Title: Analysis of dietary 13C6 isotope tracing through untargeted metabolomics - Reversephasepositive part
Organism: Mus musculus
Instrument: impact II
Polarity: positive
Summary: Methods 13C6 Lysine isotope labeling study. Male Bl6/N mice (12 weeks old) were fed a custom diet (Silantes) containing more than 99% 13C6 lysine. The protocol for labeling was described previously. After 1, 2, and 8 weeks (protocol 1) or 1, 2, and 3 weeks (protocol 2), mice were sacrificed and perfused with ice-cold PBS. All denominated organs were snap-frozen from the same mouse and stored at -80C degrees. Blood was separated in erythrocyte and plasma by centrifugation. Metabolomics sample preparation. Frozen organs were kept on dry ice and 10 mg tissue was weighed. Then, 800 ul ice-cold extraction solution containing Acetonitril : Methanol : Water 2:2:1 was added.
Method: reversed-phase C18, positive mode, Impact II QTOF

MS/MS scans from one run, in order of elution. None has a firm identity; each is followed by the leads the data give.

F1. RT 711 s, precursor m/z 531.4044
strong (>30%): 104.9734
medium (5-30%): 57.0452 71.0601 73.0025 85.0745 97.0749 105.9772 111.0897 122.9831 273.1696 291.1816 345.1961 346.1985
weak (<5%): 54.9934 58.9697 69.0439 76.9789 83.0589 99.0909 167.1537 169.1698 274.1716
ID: Ion formula C30H59O5S+; adduct and structure open. A better scan would help confirm this. Much of the strong signal is not assigned to this ion.

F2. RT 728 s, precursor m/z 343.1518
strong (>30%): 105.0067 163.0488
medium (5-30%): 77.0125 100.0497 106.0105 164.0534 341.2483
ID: Ion formula C20H23O5+; adduct and structure open. A better scan would help confirm this. Much of the strong signal is not assigned to this ion.

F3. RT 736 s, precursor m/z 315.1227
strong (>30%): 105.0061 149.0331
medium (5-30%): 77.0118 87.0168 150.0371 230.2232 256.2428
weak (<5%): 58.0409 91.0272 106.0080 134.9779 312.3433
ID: Ion formula probably C18H19O5+. A better scan would help confirm this. Much of the strong signal is not assigned to this ion.

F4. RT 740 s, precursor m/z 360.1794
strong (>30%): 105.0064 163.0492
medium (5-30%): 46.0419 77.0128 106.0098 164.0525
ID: Ion formula probably C20H26NO5+. A better scan would help confirm this. Much of the strong signal is not assigned to this ion.

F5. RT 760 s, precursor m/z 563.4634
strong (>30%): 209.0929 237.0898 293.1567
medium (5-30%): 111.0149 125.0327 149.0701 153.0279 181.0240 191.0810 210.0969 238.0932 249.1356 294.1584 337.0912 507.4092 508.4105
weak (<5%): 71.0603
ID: Ion formula C35H63O5+; adduct and structure open. A better scan would help confirm this. Much of the strong signal is not assigned to this ion.

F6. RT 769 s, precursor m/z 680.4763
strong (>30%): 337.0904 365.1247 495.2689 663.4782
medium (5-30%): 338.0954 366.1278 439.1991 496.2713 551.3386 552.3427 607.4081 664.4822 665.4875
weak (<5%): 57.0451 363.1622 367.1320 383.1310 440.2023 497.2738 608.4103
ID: Ion formula probably C42H67NO4P+. A better scan would help confirm this.

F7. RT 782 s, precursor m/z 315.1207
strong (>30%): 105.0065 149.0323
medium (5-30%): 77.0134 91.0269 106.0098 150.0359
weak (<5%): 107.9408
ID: Ion formula C18H19O5+; adduct and structure open. A better scan would help confirm this. Much of the strong signal is not assigned to this ion.

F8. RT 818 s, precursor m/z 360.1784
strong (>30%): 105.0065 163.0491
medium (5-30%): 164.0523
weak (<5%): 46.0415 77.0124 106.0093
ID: Ion formula probably C20H26NO5+. A better scan would help confirm this.

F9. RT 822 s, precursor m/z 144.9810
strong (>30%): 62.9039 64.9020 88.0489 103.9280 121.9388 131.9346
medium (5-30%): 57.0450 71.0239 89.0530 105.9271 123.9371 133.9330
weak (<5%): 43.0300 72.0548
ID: Likely inorganic or metal-containing ion.

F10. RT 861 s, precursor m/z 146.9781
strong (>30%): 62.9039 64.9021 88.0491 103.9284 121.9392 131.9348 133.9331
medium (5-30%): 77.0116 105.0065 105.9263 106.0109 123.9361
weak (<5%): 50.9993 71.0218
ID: Likely inorganic or metal-containing ion.

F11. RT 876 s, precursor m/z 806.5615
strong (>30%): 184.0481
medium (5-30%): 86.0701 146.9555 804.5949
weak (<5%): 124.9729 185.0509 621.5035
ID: Ion formula probably C46H81NO8P+. Likely class: Glycerophospholipids. A better scan would help confirm this.

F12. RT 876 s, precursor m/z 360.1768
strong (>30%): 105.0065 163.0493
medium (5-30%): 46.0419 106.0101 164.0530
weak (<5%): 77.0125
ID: Ion formula probably C20H26NO5+. A better scan would help confirm this. Much of the strong signal is not assigned to this ion.

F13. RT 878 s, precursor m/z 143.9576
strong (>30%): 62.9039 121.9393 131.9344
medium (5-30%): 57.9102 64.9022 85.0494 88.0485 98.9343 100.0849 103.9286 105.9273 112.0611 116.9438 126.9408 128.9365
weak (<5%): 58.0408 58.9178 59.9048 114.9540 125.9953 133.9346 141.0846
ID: Likely inorganic or metal-containing ion.

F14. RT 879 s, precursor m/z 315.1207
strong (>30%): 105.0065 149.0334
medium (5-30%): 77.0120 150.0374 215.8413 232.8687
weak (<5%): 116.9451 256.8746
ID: Ion formula C18H19O5+; adduct and structure open. A better scan would help confirm this. Much of the strong signal is not assigned to this ion.

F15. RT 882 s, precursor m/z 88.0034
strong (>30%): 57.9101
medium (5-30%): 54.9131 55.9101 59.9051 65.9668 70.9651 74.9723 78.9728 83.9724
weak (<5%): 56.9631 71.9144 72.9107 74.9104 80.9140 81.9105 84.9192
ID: Likely inorganic or metal-containing ion.

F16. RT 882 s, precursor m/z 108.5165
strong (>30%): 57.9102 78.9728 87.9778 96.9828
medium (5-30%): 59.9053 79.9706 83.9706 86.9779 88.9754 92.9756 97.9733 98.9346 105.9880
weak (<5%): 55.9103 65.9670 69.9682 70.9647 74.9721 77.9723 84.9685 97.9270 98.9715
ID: Likely inorganic or metal-containing ion.

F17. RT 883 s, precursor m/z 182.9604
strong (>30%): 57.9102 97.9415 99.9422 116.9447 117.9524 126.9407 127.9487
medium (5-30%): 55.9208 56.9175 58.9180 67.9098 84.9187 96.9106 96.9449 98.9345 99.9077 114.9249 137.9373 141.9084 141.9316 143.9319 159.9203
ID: Likely inorganic or metal-containing ion.

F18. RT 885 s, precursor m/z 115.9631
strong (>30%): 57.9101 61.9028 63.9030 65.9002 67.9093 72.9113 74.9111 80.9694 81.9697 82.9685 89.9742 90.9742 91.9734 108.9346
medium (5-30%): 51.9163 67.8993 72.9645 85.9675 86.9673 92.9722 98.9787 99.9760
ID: Likely inorganic or metal-containing ion.

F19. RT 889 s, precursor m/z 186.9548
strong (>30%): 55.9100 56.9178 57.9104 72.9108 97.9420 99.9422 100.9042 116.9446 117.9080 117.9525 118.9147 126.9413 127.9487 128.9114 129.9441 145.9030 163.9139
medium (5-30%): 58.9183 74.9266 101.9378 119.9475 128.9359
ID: Likely inorganic or metal-containing ion.

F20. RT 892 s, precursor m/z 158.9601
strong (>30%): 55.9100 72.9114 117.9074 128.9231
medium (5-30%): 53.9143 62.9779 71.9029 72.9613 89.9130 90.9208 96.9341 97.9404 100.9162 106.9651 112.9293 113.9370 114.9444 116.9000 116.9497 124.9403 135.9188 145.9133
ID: Likely inorganic or metal-containing ion.

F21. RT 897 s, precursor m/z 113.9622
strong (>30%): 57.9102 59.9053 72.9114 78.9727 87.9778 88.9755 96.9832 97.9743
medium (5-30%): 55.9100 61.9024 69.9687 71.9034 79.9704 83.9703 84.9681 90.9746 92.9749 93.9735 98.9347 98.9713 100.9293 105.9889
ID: Likely inorganic or metal-containing ion.

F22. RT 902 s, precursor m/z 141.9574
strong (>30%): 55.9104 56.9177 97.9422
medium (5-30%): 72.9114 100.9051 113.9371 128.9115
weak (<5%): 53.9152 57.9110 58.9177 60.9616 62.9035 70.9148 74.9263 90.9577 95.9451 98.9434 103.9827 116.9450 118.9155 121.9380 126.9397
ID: Likely inorganic or metal-containing ion.
